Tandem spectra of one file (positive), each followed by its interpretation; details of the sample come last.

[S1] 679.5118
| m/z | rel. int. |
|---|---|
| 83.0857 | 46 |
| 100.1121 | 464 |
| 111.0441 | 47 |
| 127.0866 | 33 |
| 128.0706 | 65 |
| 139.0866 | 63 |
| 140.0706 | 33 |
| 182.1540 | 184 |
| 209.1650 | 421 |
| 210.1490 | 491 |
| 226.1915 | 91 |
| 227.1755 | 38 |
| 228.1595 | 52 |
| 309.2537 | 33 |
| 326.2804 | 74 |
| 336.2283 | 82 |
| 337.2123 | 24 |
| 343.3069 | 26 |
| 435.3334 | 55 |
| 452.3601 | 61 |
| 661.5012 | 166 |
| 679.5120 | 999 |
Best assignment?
[M+H]+ of C36H66N6O6; a weak lead is O=C1CCCCC(=O)NCCCCCCNC(=O)CCCCC(=O)NCCCCCCNC(=O)CCCCC(=O)NCCCCCCN1 or something close to it. Likely class: Lactams. Confidence 0.51. It comes off at 5.3 min.
Chance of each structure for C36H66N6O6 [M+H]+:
O=C1CCCCC(=O)NCCCCCCNC(=O)CCCCC(=O)NCCCCCCNC(=O)CCCCC(=O)NCCCCCCN1 (0.35)
not listed (0.65)
Assigned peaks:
83.0857 C6H11+
100.1121 C6H14N+
111.0441 C6H7O2+
127.0866 C6H11N2O+
128.0706 C6H10NO2+
139.0866 C7H11N2O+
140.0706 C7H10NO2+
182.1540 C11H20NO+
209.1650 C12H21N2O+
210.1490 C12H20NO2+
226.1915 C12H24N3O+
227.1755 C12H23N2O2+
228.1595 C12H22NO3+
309.2537 C18H33N2O2+
326.2804 C18H36N3O2+
336.2283 C18H30N3O3+
337.2123 C18H29N2O4+
343.3069 C18H39N4O2+
435.3334 C24H43N4O3+
452.3601 C24H46N5O3+
661.5012 C36H65N6O5+
679.5120 C36H67N6O6+ precursor

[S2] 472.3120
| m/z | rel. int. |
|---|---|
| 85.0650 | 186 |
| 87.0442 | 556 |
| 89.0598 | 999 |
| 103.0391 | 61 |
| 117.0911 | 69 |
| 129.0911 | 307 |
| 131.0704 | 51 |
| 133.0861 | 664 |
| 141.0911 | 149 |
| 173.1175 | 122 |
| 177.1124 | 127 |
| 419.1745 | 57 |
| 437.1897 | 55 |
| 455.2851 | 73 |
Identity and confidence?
Tentatively C=CCOCCOCCOCCOCCOCCOCCOCCOCCOCCO (C21H42O10, [M+NH4]+). Likely class: Organooxygen compounds. Confidence 0.59. It comes off at 5.3 min.
Chance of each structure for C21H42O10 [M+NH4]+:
C=CCOCCOCCOCCOCCOCCOCCOCCOCCOCCO (0.59)
not listed (0.41)
Assigned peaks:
85.0650 C5H9O+
87.0442 C4H7O2+
89.0598 C4H9O2+
103.0391 C4H7O3+
117.0911 C6H13O2+
129.0911 C7H13O2+
131.0704 C6H11O3+
133.0861 C6H13O3+
141.0911 C8H13O2+
173.1175 C9H17O3+
177.1124 C8H17O4+
455.2851 C21H43O10+

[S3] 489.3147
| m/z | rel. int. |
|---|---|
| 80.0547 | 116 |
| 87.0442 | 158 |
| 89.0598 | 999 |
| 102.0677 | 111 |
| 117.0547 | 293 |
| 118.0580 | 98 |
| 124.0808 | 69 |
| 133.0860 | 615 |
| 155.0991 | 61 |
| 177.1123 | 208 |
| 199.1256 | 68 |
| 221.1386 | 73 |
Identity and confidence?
Fragments with one fitting formula: 133.0860 C6H13O3+, 117.0547 C5H9O3+, 89.0598 C4H9O2+, 87.0442 C4H7O2+. No confident formula. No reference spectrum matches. It comes off at 5.3 min.

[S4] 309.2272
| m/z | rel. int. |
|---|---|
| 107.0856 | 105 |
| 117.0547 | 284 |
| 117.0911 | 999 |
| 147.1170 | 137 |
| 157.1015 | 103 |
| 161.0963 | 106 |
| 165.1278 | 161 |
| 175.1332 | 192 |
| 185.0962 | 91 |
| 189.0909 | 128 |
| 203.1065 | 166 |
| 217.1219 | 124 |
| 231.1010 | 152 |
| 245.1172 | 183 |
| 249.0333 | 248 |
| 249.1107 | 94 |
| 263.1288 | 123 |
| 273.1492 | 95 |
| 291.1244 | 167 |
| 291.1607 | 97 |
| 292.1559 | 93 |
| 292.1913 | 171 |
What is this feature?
[M+H]+ of C15H32O6; a weak lead is PPG (5), CC(O)COC(C)COC(C)COC(C)COC(C)CO or something close to it. Confidence 0.55. It comes off at 5.3 min.
Assigned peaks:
107.0856 C8H11+
117.0547 C5H9O3+
117.0911 C6H13O2+
147.1170 C11H15+
157.1015 C12H13+
161.0963 C11H13O+
165.1278 C11H17O+
175.1332 C9H19O3+

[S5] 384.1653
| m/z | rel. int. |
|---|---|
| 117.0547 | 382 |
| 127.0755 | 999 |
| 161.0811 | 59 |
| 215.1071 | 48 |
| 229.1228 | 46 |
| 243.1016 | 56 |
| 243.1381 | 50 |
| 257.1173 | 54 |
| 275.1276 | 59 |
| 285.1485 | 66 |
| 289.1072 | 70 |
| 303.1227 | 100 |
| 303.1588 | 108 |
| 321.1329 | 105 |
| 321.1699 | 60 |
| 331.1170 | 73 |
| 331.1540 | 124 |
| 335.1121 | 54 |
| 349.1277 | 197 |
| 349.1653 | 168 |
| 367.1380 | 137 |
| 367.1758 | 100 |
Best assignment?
Ion C18H26NO8+, likely [M+NH4]+ of C18H22O8; structure open. This scan alone may not settle the call. Confidence 0.93. It comes off at 5.4 min.
Assigned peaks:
117.0547 C5H9O3+
127.0755 C7H11O2+
161.0811 C7H13O4+
215.1071 C14H15O2+
229.1228 C15H17O2+
243.1016 C15H15O3+
243.1381 C16H19O2+
257.1173 C16H17O3+
275.1276 C16H19O4+
289.1072 C16H17O5+
303.1227 C17H19O5+
321.1329 C17H21O6+
331.1170 C18H19O6+
335.1121 C17H19O7+
349.1277 C18H21O7+

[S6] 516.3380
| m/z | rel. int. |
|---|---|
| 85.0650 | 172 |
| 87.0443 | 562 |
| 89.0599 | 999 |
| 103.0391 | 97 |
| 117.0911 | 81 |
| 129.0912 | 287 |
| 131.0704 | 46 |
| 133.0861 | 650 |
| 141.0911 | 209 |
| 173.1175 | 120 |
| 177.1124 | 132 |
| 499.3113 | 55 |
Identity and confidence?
[M+NH4]+ of C23H46O11; a weak lead is C=CCOCCOCCOCCOCCOCCOCCOCCOCCOCCOCCO or something close to it. Confidence 0.50. It comes off at 5.5 min.
Chance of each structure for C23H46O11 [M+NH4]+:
C=CCOCCOCCOCCOCCOCCOCCOCCOCCOCCOCCO (0.31)
not listed (0.69)
Assigned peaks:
85.0650 C5H9O+
87.0443 C4H7O2+
89.0599 C4H9O2+
103.0391 C4H7O3+
117.0911 C6H13O2+
129.0912 C7H13O2+
131.0704 C6H11O3+
133.0861 C6H13O3+
141.0911 C8H13O2+
173.1175 C9H17O3+
177.1124 C8H17O4+
499.3113 C23H47O11+

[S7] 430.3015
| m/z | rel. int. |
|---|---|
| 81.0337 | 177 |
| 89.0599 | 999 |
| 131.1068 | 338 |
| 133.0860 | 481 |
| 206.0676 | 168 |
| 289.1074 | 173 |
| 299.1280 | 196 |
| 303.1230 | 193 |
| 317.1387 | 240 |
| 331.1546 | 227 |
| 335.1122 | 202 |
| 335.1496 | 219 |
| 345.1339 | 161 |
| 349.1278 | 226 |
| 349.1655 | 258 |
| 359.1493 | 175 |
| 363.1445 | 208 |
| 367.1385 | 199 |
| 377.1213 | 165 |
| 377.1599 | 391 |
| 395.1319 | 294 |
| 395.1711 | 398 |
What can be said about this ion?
Ion formula C19H44NO9+; adduct and structure open. This scan alone may not settle the call. Much of the strong signal is not assigned to this ion. It comes off at 5.5 min.

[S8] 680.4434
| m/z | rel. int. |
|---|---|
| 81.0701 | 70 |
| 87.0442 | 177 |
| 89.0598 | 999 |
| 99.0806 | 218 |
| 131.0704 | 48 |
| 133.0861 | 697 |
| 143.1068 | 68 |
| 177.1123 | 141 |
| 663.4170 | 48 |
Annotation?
[M+NH4]+ of C30H62O15; a weak lead is OCCOCCOCCOCCOCCOCCOCCCCOCCOCCOCCOCCOCCOCCOCCO or something close to it. Likely class: Organooxygen compounds. Confidence 0.52. It comes off at 5.5 min.
Chance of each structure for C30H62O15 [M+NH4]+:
CCOCCOCCOCCOCCOCCOCCOCCOCCOCCOCCOCCOCCOCCOCCO (0.30)
OCCOCCOCCOCCOCCOCCOCCCCOCCOCCOCCOCCOCCOCCOCCO (0.17)
not listed (0.53)
Assigned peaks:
81.0701 C6H9+
87.0442 C4H7O2+
89.0598 C4H9O2+
99.0806 C6H11O+
131.0704 C6H11O3+
133.0861 C6H13O3+
143.1068 C8H15O2+
177.1123 C8H17O4+
663.4170 C30H63O15+

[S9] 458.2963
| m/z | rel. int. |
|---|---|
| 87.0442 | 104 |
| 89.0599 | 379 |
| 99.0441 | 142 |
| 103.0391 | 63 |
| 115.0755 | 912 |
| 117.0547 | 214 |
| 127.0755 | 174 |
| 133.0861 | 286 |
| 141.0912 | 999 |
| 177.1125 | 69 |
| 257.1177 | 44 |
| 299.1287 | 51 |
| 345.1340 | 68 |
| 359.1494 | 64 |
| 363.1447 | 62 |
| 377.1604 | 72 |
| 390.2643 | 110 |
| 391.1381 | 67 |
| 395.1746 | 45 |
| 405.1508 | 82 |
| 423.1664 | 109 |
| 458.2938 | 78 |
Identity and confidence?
Ion C20H44NO10+, likely [M+NH4]+ of C20H40O10; structure open. Confidence 0.80. It comes off at 5.5 min.
Assigned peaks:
87.0442 C4H7O2+
89.0599 C4H9O2+
99.0441 C5H7O2+
103.0391 C4H7O3+
115.0755 C6H11O2+
117.0547 C5H9O3+
127.0755 C7H11O2+
133.0861 C6H13O3+
141.0912 C8H13O2+
177.1125 C8H17O4+
458.2938 C20H44NO10+ precursor

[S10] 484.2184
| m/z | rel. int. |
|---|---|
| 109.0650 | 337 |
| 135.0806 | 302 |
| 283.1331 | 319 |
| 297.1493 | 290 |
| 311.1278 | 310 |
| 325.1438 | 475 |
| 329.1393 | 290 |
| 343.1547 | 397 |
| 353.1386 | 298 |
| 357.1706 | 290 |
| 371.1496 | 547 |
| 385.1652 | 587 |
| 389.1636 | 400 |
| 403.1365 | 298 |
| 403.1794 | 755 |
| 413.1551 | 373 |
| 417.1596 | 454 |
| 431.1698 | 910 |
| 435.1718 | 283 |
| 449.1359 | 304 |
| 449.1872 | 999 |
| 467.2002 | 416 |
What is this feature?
Ion C23H34NO10+, likely [M+NH4]+ of C23H30O10; structure open. Confidence 0.94. It comes off at 5.5 min.
Assigned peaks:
109.0650 C7H9O+
135.0806 C9H11O+
325.1438 C20H21O4+
343.1547 C20H23O5+
353.1386 C21H21O5+
357.1706 C21H25O5+
371.1496 C21H23O6+
385.1652 C22H25O6+
431.1698 C23H27O8+

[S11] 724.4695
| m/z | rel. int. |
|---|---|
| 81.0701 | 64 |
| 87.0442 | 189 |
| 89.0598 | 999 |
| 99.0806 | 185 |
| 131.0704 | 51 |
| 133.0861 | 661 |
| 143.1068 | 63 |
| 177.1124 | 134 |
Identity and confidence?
Best ion formula, uncertain: C32H70NO16+. Confidence 0.59. It comes off at 5.6 min.
Chance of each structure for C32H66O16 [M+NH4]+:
OCCOCCOCCOCCOCCOCCOCCOCCCCOCCOCCOCCOCCOCCOCCOCCO (in silico) (0.11)
CCOCCOCCOCCOCCOCCOCCOCCOCCOCCOCCOCCOCCOCCOCCOCCO (0.04)
not listed (0.85)
Assigned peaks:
81.0701 C6H9+
87.0442 C4H7O2+
89.0598 C4H9O2+
99.0806 C6H11O+
131.0704 C6H11O3+
133.0861 C6H13O3+
143.1068 C8H15O2+
177.1124 C8H17O4+

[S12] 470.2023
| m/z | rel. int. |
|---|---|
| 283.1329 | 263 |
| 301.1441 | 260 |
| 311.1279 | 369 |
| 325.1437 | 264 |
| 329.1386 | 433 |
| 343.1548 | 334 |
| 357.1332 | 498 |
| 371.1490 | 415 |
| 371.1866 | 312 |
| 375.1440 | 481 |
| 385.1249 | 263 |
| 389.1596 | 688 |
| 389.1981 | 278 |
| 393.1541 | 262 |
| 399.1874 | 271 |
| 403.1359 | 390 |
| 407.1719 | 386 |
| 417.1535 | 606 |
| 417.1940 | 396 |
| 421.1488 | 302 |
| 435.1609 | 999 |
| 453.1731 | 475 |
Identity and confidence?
Ion C22H32NO10+, likely [M+NH4]+ of C22H28O10; structure open. Confidence 0.93. It comes off at 5.6 min.
Assigned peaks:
301.1441 C18H21O4+
311.1279 C19H19O4+
325.1437 C20H21O4+
329.1386 C19H21O5+
343.1548 C20H23O5+
357.1332 C20H21O6+
371.1490 C21H23O6+
375.1440 C20H23O7+
389.1596 C21H25O7+
393.1541 C20H25O8+
421.1488 C21H25O9+

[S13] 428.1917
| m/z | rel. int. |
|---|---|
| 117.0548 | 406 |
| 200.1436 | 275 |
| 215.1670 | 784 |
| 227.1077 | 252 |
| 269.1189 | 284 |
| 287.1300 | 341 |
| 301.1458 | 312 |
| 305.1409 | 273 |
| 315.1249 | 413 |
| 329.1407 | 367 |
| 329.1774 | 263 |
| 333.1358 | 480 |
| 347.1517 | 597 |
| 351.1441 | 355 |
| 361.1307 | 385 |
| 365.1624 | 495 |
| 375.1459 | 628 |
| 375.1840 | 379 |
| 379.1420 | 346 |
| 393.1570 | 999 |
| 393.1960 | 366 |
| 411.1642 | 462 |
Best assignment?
Ion formula C20H30NO9+; adduct and structure open. This scan alone may not settle the call. It comes off at 5.6 min.

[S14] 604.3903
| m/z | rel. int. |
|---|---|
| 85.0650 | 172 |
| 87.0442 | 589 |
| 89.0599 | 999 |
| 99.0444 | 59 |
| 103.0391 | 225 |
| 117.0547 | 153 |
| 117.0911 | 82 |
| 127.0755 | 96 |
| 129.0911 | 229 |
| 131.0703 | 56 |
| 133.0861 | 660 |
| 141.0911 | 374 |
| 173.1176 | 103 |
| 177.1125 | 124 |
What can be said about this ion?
[M+NH4]+ of C27H54O13; a weak lead is C=CCOCCOCCOCCOCCOCCOCCOCCOCCOCCOCCOCCOCCO or something close to it. Confidence 0.50. It comes off at 5.7 min.
Chance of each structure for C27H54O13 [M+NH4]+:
C=CCOCCOCCOCCOCCOCCOCCOCCOCCOCCOCCOCCOCCO (0.11)
not listed (0.89)
Assigned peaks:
85.0650 C5H9O+
87.0442 C4H7O2+
89.0599 C4H9O2+
99.0444 C5H7O2+
103.0391 C4H7O3+
117.0547 C5H9O3+
117.0911 C6H13O2+
127.0755 C7H11O2+
129.0911 C7H13O2+
131.0703 C6H11O3+
133.0861 C6H13O3+
141.0911 C8H13O2+
173.1176 C9H17O3+
177.1125 C8H17O4+

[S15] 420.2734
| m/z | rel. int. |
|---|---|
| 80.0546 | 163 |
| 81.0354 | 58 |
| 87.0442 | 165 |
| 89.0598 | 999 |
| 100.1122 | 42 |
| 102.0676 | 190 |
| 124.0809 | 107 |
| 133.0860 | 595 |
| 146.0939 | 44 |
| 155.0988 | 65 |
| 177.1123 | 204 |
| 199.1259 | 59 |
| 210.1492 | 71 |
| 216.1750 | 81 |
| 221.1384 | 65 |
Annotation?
Fragments with one fitting formula: 133.0860 C6H13O3+, 89.0598 C4H9O2+, 87.0442 C4H7O2+. No confident formula. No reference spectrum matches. It comes off at 5.7 min.

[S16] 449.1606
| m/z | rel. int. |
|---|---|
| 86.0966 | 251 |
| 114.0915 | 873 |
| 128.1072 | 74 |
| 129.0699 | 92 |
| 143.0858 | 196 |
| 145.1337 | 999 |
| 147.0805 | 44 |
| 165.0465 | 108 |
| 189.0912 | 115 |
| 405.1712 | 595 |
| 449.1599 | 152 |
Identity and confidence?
Best ion formula, uncertain: C20H31Cl2N2O5+. Confidence 0.64. It comes off at 5.8 min.
Assigned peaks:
86.0966 C5H12N+
114.0915 C6H12NO+
128.1072 C7H14NO+
129.0699 C10H9+
143.0858 C11H11+
145.1337 C7H17N2O+
147.0805 C10H11O+
165.0465 C10H10Cl+
189.0912 C12H13O2+
405.1712 C19H31Cl2N2O3+
449.1599 C20H31Cl2N2O5+ precursor

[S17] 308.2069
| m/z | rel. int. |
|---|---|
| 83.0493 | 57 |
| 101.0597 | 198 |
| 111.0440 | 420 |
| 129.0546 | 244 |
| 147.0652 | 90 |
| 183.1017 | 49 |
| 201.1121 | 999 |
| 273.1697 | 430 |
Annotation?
Ion formula C14H30NO6+; adduct and structure open. Likely class: Fatty Acyls. Confidence 0.99. It comes off at 5.8 min.
Assigned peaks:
83.0493 C5H7O+
101.0597 C5H9O2+
111.0440 C6H7O2+
129.0546 C6H9O3+
147.0652 C6H11O4+
273.1697 C14H25O5+

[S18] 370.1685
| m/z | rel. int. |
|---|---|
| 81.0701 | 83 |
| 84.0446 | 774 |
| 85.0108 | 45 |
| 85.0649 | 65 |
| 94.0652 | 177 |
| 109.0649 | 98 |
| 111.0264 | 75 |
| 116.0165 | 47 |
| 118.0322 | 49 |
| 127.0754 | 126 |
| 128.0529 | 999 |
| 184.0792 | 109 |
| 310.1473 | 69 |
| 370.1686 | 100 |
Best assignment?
Ion C18H28NO5S+, likely [M+H]+ of C18H27NO5S; structure open. Confidence 0.84. It comes off at 5.9 min.
Assigned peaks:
81.0701 C6H9+
84.0446 C4H6NO+
85.0108 C4H5S+
85.0649 C5H9O+
94.0652 C6H8N+
109.0649 C7H9O+
111.0264 C6H7S+
116.0165 C4H6NOS+
118.0322 C4H8NOS+
127.0754 C7H11O2+
128.0529 C6H10NS+
184.0792 C9H14NOS+
310.1473 C16H24NO3S+
370.1686 C18H28NO5S+ precursor

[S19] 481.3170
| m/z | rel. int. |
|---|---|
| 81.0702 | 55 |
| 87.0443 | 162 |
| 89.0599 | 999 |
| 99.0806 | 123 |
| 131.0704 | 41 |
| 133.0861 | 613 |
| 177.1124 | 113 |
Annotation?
Tentative formulas, best first: C27H45O7+, score 0.58. If C27H45O7+: assigned ions: 131.0704 C6H11O3+, 99.0806 C6H11O+, 87.0443 C4H7O2+, 81.0702 C6H9+. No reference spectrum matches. It comes off at 6.0 min.

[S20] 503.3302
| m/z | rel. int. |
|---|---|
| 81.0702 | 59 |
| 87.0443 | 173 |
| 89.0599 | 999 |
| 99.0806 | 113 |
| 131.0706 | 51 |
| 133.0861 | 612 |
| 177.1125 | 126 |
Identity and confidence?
Fragments with one fitting formula: 133.0861 C6H13O3+, 131.0706 C6H11O3+, 99.0806 C6H11O+, 89.0599 C4H9O2+, 87.0443 C4H7O2+, 81.0702 C6H9+. No confident formula. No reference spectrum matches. It comes off at 6.0 min.

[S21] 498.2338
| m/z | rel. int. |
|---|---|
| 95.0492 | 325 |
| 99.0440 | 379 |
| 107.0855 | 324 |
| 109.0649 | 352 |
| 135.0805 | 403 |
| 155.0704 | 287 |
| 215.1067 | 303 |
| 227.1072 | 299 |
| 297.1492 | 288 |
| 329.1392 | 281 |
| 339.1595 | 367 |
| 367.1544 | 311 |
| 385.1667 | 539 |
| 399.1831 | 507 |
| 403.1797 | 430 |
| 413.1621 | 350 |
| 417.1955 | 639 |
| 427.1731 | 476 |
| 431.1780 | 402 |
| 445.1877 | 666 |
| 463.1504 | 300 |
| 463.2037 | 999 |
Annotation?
Ion formula C24H36NO10+; adduct and structure open. Confidence 1.00. It comes off at 6.0 min.
Assigned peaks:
95.0492 C6H7O+
99.0440 C5H7O2+
107.0855 C8H11+
109.0649 C7H9O+
135.0805 C9H11O+
155.0704 C8H11O3+
215.1067 C14H15O2+
227.1072 C15H15O2+
339.1595 C21H23O4+
367.1544 C22H23O5+
431.1780 C19H29NO10+•

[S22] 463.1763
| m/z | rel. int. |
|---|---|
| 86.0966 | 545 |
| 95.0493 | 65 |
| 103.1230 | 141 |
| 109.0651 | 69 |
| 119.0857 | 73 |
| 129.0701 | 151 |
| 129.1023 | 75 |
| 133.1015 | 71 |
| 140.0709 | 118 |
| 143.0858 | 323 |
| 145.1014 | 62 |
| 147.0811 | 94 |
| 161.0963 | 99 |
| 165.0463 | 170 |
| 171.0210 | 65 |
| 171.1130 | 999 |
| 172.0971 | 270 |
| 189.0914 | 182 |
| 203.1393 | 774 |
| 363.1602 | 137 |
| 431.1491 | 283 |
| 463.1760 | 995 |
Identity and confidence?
Best ion formula, uncertain: C21H33Cl2N2O5+. This scan alone may not settle the call. Confidence 0.71. It comes off at 6.1 min.
Assigned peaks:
86.0966 C5H12N+
95.0493 C6H7O+
103.1230 C5H15N2+
109.0651 C7H9O+
119.0857 C9H11+
129.0701 C10H9+
129.1023 C6H13N2O+
133.1015 C10H13+
140.0709 C7H10NO2+
143.0858 C11H11+
145.1014 C11H13+
147.0811 C10H11O+
161.0963 C11H13O+
165.0463 C10H10Cl+
171.0210 C8H8ClO2+
171.1130 C8H15N2O2+
172.0971 C8H14NO3+
189.0914 C12H13O2+
203.1393 C9H19N2O3+
363.1602 C17H29Cl2N2O2+
431.1491 C20H29Cl2N2O4+
463.1760 C21H33Cl2N2O5+ precursor

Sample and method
Source given for the study: Ocean Environmental Samples
Instrument: Q Exactive
Sample metadata: method: Q Exactive
Study: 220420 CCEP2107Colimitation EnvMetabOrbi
